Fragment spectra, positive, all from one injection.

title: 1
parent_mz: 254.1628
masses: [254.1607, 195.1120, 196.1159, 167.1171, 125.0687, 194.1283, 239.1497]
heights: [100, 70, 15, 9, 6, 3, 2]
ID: Tentatively Verpacamide A, NC(N)=NCCCC1NC(=O)C2CCCN2C1=O or a related isomer (C11H19N5O2, [M+H]+). Estimated probability 0.66. RT = 1.8 min.
Chance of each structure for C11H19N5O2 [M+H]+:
- Verpacamide A, NC(N)=NCCCC1NC(=O)C2CCCN2C1=O (0.66)
- not listed (0.34)
Fragment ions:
- 167.1171 C9H15N2O+ (loss of C2H5N3O)
- 195.1120 C10H15N2O2+ (loss of CH5N3)
- 254.1607 C11H20N5O2+ (precursor)

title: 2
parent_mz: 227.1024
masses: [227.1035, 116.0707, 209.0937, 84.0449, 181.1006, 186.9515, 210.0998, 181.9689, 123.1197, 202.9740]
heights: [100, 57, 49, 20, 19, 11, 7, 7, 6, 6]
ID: Fragments with one fitting formula: 116.0707 C5H10NO2+, 84.0449 C4H6NO+. Often a marker: 84.0449 (glutamate or glutamine fragment); isomers are possible. RT = 2.0 min

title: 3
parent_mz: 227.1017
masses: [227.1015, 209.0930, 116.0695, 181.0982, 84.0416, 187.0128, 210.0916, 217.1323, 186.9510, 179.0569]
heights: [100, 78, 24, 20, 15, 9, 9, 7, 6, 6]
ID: Best ion formula, uncertain: C10H15N2O4+. This scan alone may not settle the call. RT = 2.0 min

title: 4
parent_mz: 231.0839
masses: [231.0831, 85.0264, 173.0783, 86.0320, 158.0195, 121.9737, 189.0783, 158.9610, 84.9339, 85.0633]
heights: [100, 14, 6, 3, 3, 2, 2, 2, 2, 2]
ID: Best ion formula, uncertain: C8H16NaO6+. RT = 2.0 min

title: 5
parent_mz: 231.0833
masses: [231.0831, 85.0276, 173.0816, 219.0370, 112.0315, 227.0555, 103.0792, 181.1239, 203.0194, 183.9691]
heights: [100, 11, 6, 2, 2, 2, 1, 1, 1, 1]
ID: Unassigned. RT = 2.0 min

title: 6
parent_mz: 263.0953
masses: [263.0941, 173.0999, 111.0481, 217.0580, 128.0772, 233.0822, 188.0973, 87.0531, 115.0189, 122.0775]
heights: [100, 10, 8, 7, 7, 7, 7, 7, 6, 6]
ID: Best ion formula, uncertain: C12H15N4OS+. This scan alone may not settle the call. RT = 2.1 min

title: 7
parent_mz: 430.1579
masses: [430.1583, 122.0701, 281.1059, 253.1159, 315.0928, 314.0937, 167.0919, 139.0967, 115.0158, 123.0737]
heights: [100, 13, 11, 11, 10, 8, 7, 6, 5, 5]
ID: Fragments with one fitting formula: 139.0967 C6H11N4+, 122.0701 C6H8N3+. RT = 2.1 min

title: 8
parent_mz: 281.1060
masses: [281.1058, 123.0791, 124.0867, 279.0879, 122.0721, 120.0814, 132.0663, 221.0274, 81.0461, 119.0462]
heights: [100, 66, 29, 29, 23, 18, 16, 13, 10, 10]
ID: Best ion formula, uncertain: C12H17N4O2S+. This scan alone may not settle the call. RT = 2.1 min

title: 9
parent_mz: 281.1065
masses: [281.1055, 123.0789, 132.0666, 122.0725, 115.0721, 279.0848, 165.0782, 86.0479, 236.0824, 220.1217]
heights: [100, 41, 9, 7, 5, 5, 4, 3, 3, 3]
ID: Tentatively Cc1ncc(Cn2c(C)c(CCO)sc2=O)c(N)n1 (C12H16N4O2S, [M+H]+). This scan alone may not settle the call. Estimated probability 0.60. RT = 2.2 min.
Chance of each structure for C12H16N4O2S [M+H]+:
- Cc1ncc(Cn2c(C)c(CCO)sc2=O)c(N)n1 (0.60)
- not listed (0.40)
Fragment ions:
- 122.0725 C8H10O+•
- 132.0666 C8H8N2+•
- 165.0782 C9H11NO2+•
- 281.1055 C12H17N4O2S+ (precursor)

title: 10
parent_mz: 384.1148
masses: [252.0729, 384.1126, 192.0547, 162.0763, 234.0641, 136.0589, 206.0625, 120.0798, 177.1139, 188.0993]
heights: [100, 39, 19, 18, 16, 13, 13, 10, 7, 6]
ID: [M+H]+ of C14H17N5O8, probably S-N6-succinyladenosine, O=C(O)CC(Nc1ncnc2c1ncn2C1OC(CO)C(O)C1O)C(=O)O. Estimated probability 0.76. RT = 2.2 min.
Chance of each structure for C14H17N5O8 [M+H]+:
- S-N6-succinyladenosine, O=C(O)CC(Nc1ncnc2c1ncn2C1OC(CO)C(O)C1O)C(=O)O (0.76)
- not listed (0.24)
Fragment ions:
- 120.0798 C8H10N+
- 136.0589 C4H10NO4+
- 384.1126 C14H18N5O8+ (precursor)

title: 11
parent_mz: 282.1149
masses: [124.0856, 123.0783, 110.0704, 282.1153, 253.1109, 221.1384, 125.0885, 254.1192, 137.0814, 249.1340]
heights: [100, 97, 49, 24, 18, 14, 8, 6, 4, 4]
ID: Fragments with one fitting formula: 124.0856 C6H10N3+, 110.0704 C5H8N3+. Often a marker: 110.0704 (histidine immonium); isomers are possible. RT = 2.2 min

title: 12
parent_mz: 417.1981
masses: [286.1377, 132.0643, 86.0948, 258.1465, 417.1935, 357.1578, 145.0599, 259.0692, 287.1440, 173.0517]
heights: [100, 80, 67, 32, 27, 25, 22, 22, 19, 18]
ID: Best ion formula, uncertain: C17H29N4O8+. Estimated probability 0.65. RT = 2.3 min.
Chance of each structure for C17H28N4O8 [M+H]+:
- CCC(C)C(NC(=O)C(CC(=O)O)NC(=O)CN)C(=O)N1CC(O)CC1C(=O)O (in silico) (0.21)
- not listed (0.79)
Fragment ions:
- 132.0643 C5H10NO3+
- 145.0599 C5H9N2O3+
- 286.1377 C12H20N3O5+
- 417.1935 C17H29N4O8+ (precursor)

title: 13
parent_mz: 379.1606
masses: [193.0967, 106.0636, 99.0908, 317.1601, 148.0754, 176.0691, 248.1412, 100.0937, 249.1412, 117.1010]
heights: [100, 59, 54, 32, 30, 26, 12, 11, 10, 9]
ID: Best ion formula, uncertain: C17H23N4O6+. Estimated probability 0.81. RT = 2.3 min.
Fragment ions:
- 99.0908 C5H11N2+
- 117.1010 C5H13N2O+
- 148.0754 C9H10NO+
- 176.0691 C10H10NO2+
- 193.0967 C10H13N2O2+
- 317.1601 C16H21N4O3+ (loss of CH2O3)

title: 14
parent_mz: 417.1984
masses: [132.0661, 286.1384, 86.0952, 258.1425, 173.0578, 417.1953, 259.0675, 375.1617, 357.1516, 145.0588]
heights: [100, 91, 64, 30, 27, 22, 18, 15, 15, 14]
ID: Likely formula C17H28N4O8 ([M+H]+, ion C17H29N4O8+). Estimated probability 0.91. RT = 2.3 min.
Chance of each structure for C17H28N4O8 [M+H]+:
- CCC(C)C(NC(=O)C(CC(=O)O)NC(=O)CN)C(=O)N1CC(O)CC1C(=O)O (in silico) (0.07)
- CC(C)CC(NC(=O)CNC(=O)C(N)CC(=O)O)C(=O)N1CC(O)CC1C(=O)O (in silico) (0.07)
- CCC(C)C(NC(=O)CNC(=O)C(N)CC(=O)O)C(=O)N1CC(O)CC1C(=O)O (in silico) (0.04)
- not listed (0.82)
Fragment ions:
- 86.0952 C5H12N+
- 258.1425 C11H20N3O4+
- 286.1384 C12H20N3O5+
- 375.1617 C15H25N3O8+•
- 417.1953 C17H29N4O8+ (precursor)

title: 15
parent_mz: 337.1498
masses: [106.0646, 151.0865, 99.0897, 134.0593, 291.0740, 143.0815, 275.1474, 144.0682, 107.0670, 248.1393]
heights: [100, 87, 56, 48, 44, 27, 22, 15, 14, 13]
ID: Best ion formula, uncertain: C15H21N4O5+. Estimated probability 0.68. RT = 2.3 min.
Fragment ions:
- 106.0646 C7H8N+
- 134.0593 C8H8NO+
- 143.0815 C6H11N2O2+
- 144.0682 C9H8N2+•
- 151.0865 C8H11N2O+
- 248.1393 C13H18N3O2+ (loss of C2H3NO3)
- 275.1474 C14H19N4O2+ (loss of CH2O3)

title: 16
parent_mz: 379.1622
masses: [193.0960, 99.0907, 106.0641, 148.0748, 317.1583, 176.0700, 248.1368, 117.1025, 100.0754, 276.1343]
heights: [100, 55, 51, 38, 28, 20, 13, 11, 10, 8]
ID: Best ion formula, uncertain: C17H23N4O6+. Estimated probability 0.81. RT = 2.3 min.
Fragment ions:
- 99.0907 C5H11N2+
- 100.0754 C5H10NO+
- 106.0641 C7H8N+
- 117.1025 C5H13N2O+
- 148.0748 C9H10NO+
- 176.0700 C10H10NO2+
- 193.0960 C10H13N2O2+
- 248.1368 C13H18N3O2+
- 317.1583 C16H21N4O3+ (loss of CH2O3)

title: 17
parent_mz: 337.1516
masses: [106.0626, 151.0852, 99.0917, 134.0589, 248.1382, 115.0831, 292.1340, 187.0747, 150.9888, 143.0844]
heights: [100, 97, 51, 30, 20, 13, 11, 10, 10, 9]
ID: Best ion formula, uncertain: C15H21N4O5+. Estimated probability 0.68. RT = 2.3 min.
Fragment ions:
- 99.0917 C5H11N2+
- 134.0589 C8H8NO+
- 143.0844 C11H11+
- 151.0852 C8H11N2O+
- 187.0747 C12H11O2+
- 248.1382 C13H18N3O2+ (loss of C2H3NO3)

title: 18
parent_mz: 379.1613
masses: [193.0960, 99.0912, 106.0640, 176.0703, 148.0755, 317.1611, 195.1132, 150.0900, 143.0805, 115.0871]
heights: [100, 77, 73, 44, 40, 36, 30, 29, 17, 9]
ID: Best ion formula, uncertain: C17H23N4O6+. Estimated probability 0.81. RT = 2.4 min.
Fragment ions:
- 99.0912 C5H11N2+
- 106.0640 C7H8N+
- 115.0871 C5H11N2O+
- 143.0805 C6H11N2O2+
- 148.0755 C9H10NO+
- 150.0900 C9H12NO+
- 176.0703 C10H10NO2+
- 193.0960 C10H13N2O2+
- 317.1611 C16H21N4O3+ (loss of CH2O3)

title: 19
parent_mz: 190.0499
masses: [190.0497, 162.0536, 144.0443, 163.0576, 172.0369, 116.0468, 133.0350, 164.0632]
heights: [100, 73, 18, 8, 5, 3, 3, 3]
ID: [M+H]+ of C10H7NO3, probably Kynurenic acid, O=C(O)c1cc(=O)c2ccccc2[nH]1. Likely class: Quinolines and derivatives. Estimated probability 0.78. RT = 2.4 min.
Chance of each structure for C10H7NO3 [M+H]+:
- Kynurenic acid, O=C(O)c1cc(=O)c2ccccc2[nH]1 (0.78)
- 8-hydroxy-2-quinolinecarboxylic acid, O=C(O)c1ccc2cccc(O)c2n1 (0.05)
- not listed (0.17)
Fragment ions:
- 144.0443 C9H6NO+ (loss of CH2O2)
- 162.0536 C9H8NO2+ (loss of CO)
- 190.0497 C10H8NO3+ (precursor)

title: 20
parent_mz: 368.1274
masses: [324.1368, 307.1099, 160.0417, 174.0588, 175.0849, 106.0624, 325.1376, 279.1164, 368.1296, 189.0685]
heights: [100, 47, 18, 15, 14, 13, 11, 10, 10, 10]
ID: Tentatively CC1(C)SC(C(NC(=O)C(N)c2ccccc2)C(=O)O)NC1C(=O)O or a related isomer (C16H21N3O5S, [M+H]+). Likely class: Carboxylic acids and derivatives. Estimated probability 0.50. RT = 2.4 min.
Chance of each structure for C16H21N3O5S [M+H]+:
- CC1(C)SC(C(NC(=O)C(N)c2ccccc2)C(=O)O)NC1C(=O)O (0.50)
- not listed (0.50)
Fragment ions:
- 160.0417 C6H10NO2S+
- 175.0849 C10H11N2O+
- 279.1164 C14H19N2O2S+ (loss of C2H3NO3)
- 307.1099 C15H19N2O3S+ (loss of CH3NO2)
- 324.1368 C15H22N3O3S+ (loss of CO2)
- 368.1296 C16H22N3O5S+ (precursor)

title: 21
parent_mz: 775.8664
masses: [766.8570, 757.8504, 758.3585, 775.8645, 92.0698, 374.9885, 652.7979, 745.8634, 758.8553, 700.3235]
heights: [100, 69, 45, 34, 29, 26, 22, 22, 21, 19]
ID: Losses from the precursor: H2O to 757.8504. Fragments with one fitting formula: 92.0698 C3H10NO2+. RT = 2.4 min

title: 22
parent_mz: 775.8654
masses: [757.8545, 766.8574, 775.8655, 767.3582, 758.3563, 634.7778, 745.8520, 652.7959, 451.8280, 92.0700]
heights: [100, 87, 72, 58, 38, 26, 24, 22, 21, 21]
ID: Losses from the precursor: H2O to 757.8545, CH2O to 745.8520. Fragments with one fitting formula: 92.0700 C3H10NO2+. RT = 2.4 min

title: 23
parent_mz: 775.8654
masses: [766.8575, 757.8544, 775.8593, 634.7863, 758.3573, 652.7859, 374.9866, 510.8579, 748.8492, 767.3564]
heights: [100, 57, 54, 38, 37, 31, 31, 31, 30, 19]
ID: Losses from the precursor: H2O to 757.8544, HCN to 748.8492. RT = 2.4 min

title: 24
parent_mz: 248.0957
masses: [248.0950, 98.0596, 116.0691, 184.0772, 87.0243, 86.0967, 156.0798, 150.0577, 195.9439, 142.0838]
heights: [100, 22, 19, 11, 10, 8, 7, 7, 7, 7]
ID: Tentative formulas, best first: C10H18NO4S+ 0.15. Fragments with one fitting formula: 156.0798 C11H10N+, 86.0967 C5H12N+. Often a marker: 86.0967 (leucine or isoleucine immonium); isomers are possible. RT = 2.4 min

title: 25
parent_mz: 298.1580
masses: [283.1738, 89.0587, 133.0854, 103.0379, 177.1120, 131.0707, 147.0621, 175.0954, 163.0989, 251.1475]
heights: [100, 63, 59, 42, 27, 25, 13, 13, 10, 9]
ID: Fragments with one fitting formula: 103.0379 C4H7O3+, 89.0587 C4H9O2+. Often a marker: 89.0587 (polyethylene glycol unit); isomers are possible. RT = 2.5 min

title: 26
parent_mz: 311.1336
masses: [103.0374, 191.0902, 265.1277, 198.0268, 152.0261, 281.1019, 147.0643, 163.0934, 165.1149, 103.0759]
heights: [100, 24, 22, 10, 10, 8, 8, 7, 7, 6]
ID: Best ion formula, uncertain: C12H23O9+. This scan alone may not settle the call. Much of the strong signal is not assigned to this ion. RT = 2.5 min

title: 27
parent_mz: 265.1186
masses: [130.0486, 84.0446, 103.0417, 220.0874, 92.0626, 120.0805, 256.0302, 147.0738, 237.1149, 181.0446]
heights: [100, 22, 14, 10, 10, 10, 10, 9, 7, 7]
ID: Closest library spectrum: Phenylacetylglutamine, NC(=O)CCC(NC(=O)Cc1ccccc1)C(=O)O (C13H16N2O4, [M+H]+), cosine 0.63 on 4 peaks; too weak to name it. Tentative formulas, best first: C13H17N2O4+ 0.82. If right, neutral C13H16N2O4, [M+H]+. Under C13H17N2O4+: fragments: 130.0486 C5H8NO3+, 120.0805 C8H10N+, 84.0446 C4H6NO+. RT = 2.5 min

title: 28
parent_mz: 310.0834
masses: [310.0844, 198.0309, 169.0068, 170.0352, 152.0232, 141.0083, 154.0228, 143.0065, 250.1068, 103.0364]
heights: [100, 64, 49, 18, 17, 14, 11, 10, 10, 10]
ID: Best ion formula, uncertain: C15H17ClNO4+. This scan alone may not settle the call. RT = 2.5 min

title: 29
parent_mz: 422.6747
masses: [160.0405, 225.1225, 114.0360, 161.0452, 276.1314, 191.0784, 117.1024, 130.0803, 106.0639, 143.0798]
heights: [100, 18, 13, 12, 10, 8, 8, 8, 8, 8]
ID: Fragments with one fitting formula: 117.1024 C5H13N2O+, 106.0639 C7H8N+. RT = 2.5 min

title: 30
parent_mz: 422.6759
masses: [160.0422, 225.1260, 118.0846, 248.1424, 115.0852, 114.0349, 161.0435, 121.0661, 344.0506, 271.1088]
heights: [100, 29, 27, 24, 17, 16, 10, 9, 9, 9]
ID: Fragments with one fitting formula: 115.0852 C5H11N2O+. RT = 2.6 min

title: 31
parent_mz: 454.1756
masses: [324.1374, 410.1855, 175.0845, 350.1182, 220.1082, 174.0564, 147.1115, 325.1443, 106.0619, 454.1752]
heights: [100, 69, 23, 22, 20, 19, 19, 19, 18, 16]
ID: Likely formula C19H27N5O6S ([M+H]+, ion C19H28N5O6S+). Estimated probability 0.79. RT = 2.6 min.
Fragment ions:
- 147.1115 C6H15N2O2+
- 175.0845 C8H9N5+•
- 410.1855 C18H28N5O4S+ (loss of CO2)
- 454.1752 C19H28N5O6S+ (precursor)

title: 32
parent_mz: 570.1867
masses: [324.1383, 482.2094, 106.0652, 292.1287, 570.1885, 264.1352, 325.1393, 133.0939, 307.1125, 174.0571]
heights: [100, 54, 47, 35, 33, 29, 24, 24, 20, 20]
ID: Best ion formula, uncertain: C23H32N5O10S+. Estimated probability 0.63. RT = 2.6 min.
Fragment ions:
- 106.0652 C7H8N+
- 174.0571 C7H12NO2S+
- 264.1352 C10H22N3O3S+
- 292.1287 C14H18N3O4+
- 482.2094 C22H32N3O9+ (loss of CN2OS)
- 570.1885 C23H32N5O10S+ (precursor)

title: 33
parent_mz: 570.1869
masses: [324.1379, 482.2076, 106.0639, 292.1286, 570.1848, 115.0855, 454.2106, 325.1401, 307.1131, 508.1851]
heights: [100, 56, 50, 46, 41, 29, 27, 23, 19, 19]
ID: Best ion formula, uncertain: C23H32N5O10S+. Estimated probability 0.63. RT = 2.6 min.
Fragment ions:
- 106.0639 C7H8N+
- 115.0855 C5H11N2O+
- 292.1286 C14H18N3O4+
- 454.2106 C20H32N5O5S+
- 482.2076 C21H32N5O6S+ (loss of C2O4)
- 508.1851 C22H30N5O7S+ (loss of CH2O3)
- 570.1848 C23H32N5O10S+ (precursor)

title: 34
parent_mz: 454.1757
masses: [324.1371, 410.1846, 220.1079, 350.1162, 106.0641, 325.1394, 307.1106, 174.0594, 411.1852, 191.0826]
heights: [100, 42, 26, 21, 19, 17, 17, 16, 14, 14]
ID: Likely formula C19H27N5O6S ([M+H]+, ion C19H28N5O6S+). Estimated probability 0.80. RT = 2.6 min.
Fragment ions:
- 106.0641 C7H8N+
- 220.1079 C11H14N3O2+
- 307.1106 C15H19N2O3S+
- 324.1371 C15H22N3O3S+
- 350.1162 C16H20N3O4S+
- 410.1846 C18H28N5O4S+ (loss of CO2)

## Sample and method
Species: Homo sapiens
MS platform: maXis
Study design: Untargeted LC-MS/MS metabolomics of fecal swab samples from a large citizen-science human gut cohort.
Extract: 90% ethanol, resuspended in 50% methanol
Clinical group: unhealthy (not otherwise specified)
Material: feces
Dataset: AmericanGut3K dataset
